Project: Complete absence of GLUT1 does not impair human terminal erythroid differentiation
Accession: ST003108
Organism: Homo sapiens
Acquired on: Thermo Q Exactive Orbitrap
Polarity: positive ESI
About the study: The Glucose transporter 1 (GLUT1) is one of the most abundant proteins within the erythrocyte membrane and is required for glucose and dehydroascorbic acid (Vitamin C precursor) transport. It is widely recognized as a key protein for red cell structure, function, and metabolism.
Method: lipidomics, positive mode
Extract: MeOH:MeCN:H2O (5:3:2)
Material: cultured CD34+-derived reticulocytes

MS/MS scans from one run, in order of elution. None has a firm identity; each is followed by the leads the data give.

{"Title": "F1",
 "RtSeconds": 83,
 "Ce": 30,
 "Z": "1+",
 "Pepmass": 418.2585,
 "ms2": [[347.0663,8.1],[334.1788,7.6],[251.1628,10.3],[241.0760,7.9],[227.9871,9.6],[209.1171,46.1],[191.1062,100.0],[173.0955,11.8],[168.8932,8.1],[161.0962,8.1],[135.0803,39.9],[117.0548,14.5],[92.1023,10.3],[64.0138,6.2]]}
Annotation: Ion formula C24H36NO5+; adduct and structure open. Another ion of the same compound would help confirm this.

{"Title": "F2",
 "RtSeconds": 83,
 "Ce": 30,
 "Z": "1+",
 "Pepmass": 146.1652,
 "ms2": [[146.1651,20.0,"C7H20N3+ precursor"],[129.1388,20.4,"C7H17N2+ loss of NH3"],[128.1069,12.2],[112.1123,24.4],[104.1074,32.0],[100.1124,20.4,"C6H14N+ loss of CH6N2"],[92.1046,5.9],[86.0969,29.0,"C5H12N+ loss of C2H8N2"],[72.0815,100.0,"C4H10N+ loss of C3H10N2"],[58.0659,17.7,"C3H8N+ loss of C4H12N2"]]}
Annotation: Tentatively spermidine, NCCCCNCCCN (C7H19N3, [M+H]+). Class: Organonitrogen compounds. The spectrum may be mixed.
Structure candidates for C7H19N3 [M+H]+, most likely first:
spermidine, NCCCCNCCCN 0.58
something else 0.42

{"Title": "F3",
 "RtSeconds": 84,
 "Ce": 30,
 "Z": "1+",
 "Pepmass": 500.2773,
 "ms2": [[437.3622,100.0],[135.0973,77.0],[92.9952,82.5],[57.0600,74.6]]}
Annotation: Ion formula probably C28H34N7O2+. This scan alone may not settle the call. Some main peaks are unassigned, so the spectrum may be mixed.

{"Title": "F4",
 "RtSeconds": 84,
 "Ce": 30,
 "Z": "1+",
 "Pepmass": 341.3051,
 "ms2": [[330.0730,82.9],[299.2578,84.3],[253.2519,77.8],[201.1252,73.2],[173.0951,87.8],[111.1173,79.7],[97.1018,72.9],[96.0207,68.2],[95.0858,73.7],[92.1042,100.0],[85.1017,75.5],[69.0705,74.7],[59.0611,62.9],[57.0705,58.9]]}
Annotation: Ion formula probably C21H41O3+.

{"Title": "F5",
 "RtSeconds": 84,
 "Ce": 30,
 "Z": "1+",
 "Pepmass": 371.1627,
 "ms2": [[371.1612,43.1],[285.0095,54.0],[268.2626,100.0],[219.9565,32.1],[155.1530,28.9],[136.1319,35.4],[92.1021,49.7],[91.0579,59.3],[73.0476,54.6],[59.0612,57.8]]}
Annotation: Likely siloxane background ion. This scan alone may not settle the call. The spectrum may be mixed.

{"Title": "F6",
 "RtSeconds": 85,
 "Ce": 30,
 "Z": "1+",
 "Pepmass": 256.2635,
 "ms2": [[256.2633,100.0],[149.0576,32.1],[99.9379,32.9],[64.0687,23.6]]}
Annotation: Ion formula probably C16H34NO+. The spectrum may be mixed.

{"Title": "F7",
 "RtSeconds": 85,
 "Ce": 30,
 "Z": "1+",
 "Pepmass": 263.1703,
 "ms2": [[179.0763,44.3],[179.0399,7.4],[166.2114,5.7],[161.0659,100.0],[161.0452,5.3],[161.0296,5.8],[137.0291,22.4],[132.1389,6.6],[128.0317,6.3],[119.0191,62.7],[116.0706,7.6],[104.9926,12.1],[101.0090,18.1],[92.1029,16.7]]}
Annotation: No annotation. The spectrum may be mixed.

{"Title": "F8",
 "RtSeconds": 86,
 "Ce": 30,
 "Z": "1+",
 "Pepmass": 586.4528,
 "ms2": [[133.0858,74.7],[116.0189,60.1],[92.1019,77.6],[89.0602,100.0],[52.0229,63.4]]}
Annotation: Ion formula C29H64NO10+; adduct and structure open. This scan alone may not settle the call. Some main peaks are unassigned, so the spectrum may be mixed.

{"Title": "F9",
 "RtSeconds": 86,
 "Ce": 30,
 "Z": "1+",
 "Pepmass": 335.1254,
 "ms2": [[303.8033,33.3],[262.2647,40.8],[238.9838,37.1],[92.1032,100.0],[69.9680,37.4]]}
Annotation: Ion formula C19H20NaO4+; adduct and structure open. Another ion of the same compound would help confirm this. Some main peaks are unassigned, so the spectrum may be mixed.

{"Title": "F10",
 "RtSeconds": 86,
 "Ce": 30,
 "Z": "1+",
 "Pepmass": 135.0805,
 "ms2": [[135.0804,100.0,"C9H11O+ precursor"],[107.0862,16.1,"C8H11+ loss of CO"],[107.0494,66.6,"C7H7O+ loss of C2H4"],[97.0738,6.7],[93.0707,8.1,"C7H9+ loss of C2H2O"],[93.0374,26.2],[92.9450,7.1],[92.1055,16.4],[92.1003,8.9],[87.1001,7.2],[75.0269,7.8]]}
Annotation: Ion formula C9H11O+; adduct and structure open. This scan alone may not settle the call.
Structure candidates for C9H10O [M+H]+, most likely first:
2-methyl-7-methylidenecyclohepta-3,5-dien-1-one, C=C1C=CC=CC(C)C1=O 0.07
2-allylphenol, C=CCc1ccccc1O 0.04
6-prop-1-enylcyclohexa-2,4-dien-1-one, CC=CC1C=CC=CC1=O 0.03
something else 0.86

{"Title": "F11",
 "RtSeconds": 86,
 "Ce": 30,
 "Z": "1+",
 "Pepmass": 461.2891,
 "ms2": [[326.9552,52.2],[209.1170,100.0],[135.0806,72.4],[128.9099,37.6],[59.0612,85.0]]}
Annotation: Ion formula C27H41O6+; adduct and structure open. Another ion of the same compound would help confirm this. Some main peaks are unassigned, so the spectrum may be mixed.

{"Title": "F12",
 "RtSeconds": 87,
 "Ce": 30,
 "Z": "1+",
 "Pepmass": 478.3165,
 "ms2": [[251.1639,27.4,"C15H23O3+"],[209.1170,100.0,"C12H17O3+"],[152.0155,5.0],[135.0802,50.8,"C9H11O+"],[121.9786,5.3],[117.0546,5.4,"C5H9O3+"],[92.1032,5.8],[75.0447,5.7,"C3H7O2+"],[71.0767,5.7]]}
Annotation: Tentatively CC(C)OCC(O)COc1ccc(C(C)(C)c2ccc(OCC(O)COC(C)C)cc2)cc1 (C27H40O6, [M+NH4]+). Class: Benzene and substituted derivatives.
Structure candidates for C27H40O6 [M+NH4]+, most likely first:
CC(C)OCC(O)COc1ccc(C(C)(C)c2ccc(OCC(O)COC(C)C)cc2)cc1 0.60
something else 0.40

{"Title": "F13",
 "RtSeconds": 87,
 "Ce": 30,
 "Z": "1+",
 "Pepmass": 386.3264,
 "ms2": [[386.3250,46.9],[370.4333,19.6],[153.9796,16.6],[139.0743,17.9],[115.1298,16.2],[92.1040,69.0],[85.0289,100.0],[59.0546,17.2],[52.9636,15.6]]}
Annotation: Ion formula probably C22H44NO4+.

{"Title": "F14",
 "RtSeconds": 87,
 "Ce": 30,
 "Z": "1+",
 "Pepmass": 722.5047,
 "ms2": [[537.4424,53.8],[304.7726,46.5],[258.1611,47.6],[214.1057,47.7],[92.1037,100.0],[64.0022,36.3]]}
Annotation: Ion formula C37H72NO12+; adduct and structure open. This scan alone may not settle the call.

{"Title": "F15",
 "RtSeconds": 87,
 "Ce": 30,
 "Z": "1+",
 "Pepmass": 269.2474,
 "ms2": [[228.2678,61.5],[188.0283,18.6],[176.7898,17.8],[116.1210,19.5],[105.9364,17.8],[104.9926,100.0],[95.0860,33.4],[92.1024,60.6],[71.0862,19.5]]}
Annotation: Unassigned. The spectrum may be mixed.

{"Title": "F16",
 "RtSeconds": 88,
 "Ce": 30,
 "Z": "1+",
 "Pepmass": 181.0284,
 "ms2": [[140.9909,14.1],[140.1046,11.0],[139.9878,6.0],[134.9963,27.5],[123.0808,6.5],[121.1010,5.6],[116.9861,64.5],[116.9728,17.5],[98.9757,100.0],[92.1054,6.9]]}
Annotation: Likely inorganic or metal-containing ion.

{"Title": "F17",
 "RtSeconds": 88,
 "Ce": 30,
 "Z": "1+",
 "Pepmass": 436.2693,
 "ms2": [[294.7732,5.4],[209.1171,100.0,"C12H17O3+"],[135.0805,24.8,"C9H11O+"],[117.0547,5.9,"C5H9O3+"],[95.0204,6.1],[94.9289,6.3],[92.1020,12.5]]}
Annotation: [M+NH4]+ of C24H34O6, probably CC(C)OCC(O)COc1ccc(C(C)(C)c2ccc(OCC(O)CO)cc2)cc1.
Structure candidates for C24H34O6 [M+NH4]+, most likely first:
CC(C)OCC(O)COc1ccc(C(C)(C)c2ccc(OCC(O)CO)cc2)cc1 0.77
something else 0.23

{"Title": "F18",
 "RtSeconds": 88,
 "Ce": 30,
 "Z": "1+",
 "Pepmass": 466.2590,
 "ms2": [[209.1170,35.3,"C12H17O3+"],[191.1062,100.0,"C12H15O2+"],[135.0804,24.1,"C9H11O+"],[92.1015,20.7],[91.0548,20.1,"C7H7+"],[72.9199,11.6]]}
Annotation: Ion formula probably C28H36NO5+. This scan alone may not settle the call.

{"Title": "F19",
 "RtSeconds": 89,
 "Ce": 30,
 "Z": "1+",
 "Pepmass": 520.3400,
 "ms2": [[184.0732,100.0,"C5H15NO4P+"],[86.0969,7.6,"C5H12N+"]]}
Annotation: Likely the lipid LPC 18:2 (C26H50NO7P, [M+H]+).

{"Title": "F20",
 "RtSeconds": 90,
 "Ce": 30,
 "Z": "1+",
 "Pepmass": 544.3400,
 "ms2": [[184.0731,100.0,"C5H15NO4P+"],[92.1032,5.0],[86.0972,6.6,"C5H12N+"]]}
Annotation: Likely the lipid LPC 20:4 (C28H50NO7P, [M+H]+).

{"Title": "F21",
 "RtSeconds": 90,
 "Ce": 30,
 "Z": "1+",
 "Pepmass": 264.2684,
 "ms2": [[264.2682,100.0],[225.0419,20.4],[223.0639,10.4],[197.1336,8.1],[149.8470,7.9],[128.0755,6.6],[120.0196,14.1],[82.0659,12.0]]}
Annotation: Ion formula probably C18H34N+. This scan alone may not settle the call.

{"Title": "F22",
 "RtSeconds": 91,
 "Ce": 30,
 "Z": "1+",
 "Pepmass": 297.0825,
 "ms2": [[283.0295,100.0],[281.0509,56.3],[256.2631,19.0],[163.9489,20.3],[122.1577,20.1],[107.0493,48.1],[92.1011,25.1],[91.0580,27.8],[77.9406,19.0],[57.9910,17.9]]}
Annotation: Likely metal adduct ion. This scan alone may not settle the call.

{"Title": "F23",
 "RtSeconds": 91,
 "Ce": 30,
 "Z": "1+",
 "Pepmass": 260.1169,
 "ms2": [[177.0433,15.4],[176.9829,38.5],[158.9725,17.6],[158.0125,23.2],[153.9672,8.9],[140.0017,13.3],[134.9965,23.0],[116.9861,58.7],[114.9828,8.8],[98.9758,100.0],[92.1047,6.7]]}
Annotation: Likely calcium adduct ion: CaC10H22NO4+.

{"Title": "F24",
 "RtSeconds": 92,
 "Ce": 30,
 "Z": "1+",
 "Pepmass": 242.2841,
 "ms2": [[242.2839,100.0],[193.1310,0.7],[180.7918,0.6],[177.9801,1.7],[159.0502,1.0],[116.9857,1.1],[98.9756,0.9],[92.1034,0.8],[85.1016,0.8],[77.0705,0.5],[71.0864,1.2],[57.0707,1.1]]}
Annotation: Ion formula C16H36N+; adduct and structure open.

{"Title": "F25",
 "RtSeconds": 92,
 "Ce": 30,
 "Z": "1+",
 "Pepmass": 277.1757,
 "ms2": [[277.1757,100.0,"C12H25N2O5+ precursor"],[174.1125,73.3,"C8H16NO3+ loss of C4H9NO2"],[167.0807,6.8],[149.0226,7.4],[130.0863,42.3,"C6H12NO2+ loss of C6H13NO3"],[112.0761,15.1,"C6H10NO+ loss of C6H15NO4"],[100.0762,28.1,"C5H10NO+ loss of C7H15NO4"],[92.1046,14.5],[91.8751,6.0],[72.0328,5.3]]}
Annotation: Ion formula probably C12H25N2O5+.

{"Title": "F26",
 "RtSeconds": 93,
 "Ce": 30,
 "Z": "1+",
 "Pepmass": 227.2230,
 "ms2": [[227.2234,33.6,"C12H27N4+ precursor"],[181.0737,19.8],[144.0322,49.1],[143.1543,27.9,"C8H19N2+ loss of C4H8N2"],[141.1387,12.2,"C8H17N2+ loss of C4H10N2"],[140.9710,8.9],[139.1229,40.0,"C8H15N2+ loss of C4H12N2"],[127.1229,80.3,"C7H15N2+ loss of C5H12N2"],[121.0168,22.4],[107.0494,19.9],[103.0060,19.0],[95.0859,10.8,"C7H11+ loss of C5H16N4"],[84.0814,100.0,"C5H10N+ loss of C7H17N3"],[82.0655,21.0,"C5H8N+ loss of C7H19N3"]]}
Annotation: Ion formula probably C12H27N4+. The spectrum may be mixed.
Structure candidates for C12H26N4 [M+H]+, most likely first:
1,5,9,13-tetrazacyclohexadec-13-ene, C1=NCCCNCCCNCCCNCC1 0.04
1,4,8,11-tetrazabicyclo[6.6.2]hexadecane, C1CNCCN2CCCNCCN(C1)CC2 0.04
1,5,8,12-tetrazabicyclo[10.2.2]hexadecane, C1CNCCNCCCN2CCN(C1)CC2 0.04
something else 0.88

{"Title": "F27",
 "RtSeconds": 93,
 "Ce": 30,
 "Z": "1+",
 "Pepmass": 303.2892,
 "ms2": [[151.1718,21.5],[107.0707,64.9,"C4H11O3+ loss of C14H28"],[92.1015,27.5],[89.0600,100.0],[85.1014,22.7,"C6H13+"],[71.0862,61.8,"C5H11+"],[57.0707,49.4,"C4H9+"]]}
Annotation: Tentatively 2-(2-tetradecoxyethoxy)ethanol, CCCCCCCCCCCCCCOCCOCCO or a related isomer (C18H38O3, [M+H]+).
Structure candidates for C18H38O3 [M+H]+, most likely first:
2-(2-tetradecoxyethoxy)ethanol, CCCCCCCCCCCCCCOCCOCCO 0.57
something else 0.43

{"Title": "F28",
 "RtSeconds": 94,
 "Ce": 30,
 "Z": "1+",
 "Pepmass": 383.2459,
 "ms2": [[167.9713,12.1],[120.0564,11.6,"C8H8O+•"],[107.0705,100.0,"C4H11O3+"],[89.0602,50.5,"C4H9O2+"],[85.9612,11.0],[71.0861,12.2,"C5H11+"]]}
Annotation: Tentatively 2-(2-tetradecoxyethoxy)ethyl hydrogen sulfate, CCCCCCCCCCCCCCOCCOCCOS(=O)(=O)O or a related isomer (C18H38O6S, [M+H]+). Class: Organic sulfuric acids and derivatives.
Structure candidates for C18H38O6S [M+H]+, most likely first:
2-(2-tetradecoxyethoxy)ethyl hydrogen sulfate, CCCCCCCCCCCCCCOCCOCCOS(=O)(=O)O 0.62
something else 0.38

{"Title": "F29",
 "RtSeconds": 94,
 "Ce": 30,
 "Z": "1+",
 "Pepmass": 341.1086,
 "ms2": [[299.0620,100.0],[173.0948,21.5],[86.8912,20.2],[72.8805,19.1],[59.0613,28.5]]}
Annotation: Likely siloxane background ion. This scan alone may not settle the call. The spectrum may be mixed.
